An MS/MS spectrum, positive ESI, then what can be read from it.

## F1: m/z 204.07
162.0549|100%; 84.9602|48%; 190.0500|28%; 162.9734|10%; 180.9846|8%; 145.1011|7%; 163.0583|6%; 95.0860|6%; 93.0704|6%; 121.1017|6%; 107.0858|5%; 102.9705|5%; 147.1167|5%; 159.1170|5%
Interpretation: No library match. No confident formula. By mass alone: 107.0858 C8H11+, 95.0860 C7H11+, 93.0704 C7H9+. tR 111 s.

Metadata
Organism or sample type: Euphorbiaceae
Mass spectrometer: Q-Exactive Plus
Preparation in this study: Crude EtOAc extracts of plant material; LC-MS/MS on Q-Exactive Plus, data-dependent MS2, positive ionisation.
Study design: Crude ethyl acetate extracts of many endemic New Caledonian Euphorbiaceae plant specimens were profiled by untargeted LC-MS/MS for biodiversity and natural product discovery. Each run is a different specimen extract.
Setting: New Caledonia
Extract: ethyl acetate
Method: Q-Exactive Plus, ddMS2, positive mode
Material: plant crude extract
Study: New Caledonian Euphorbiaceae part2
MassIVE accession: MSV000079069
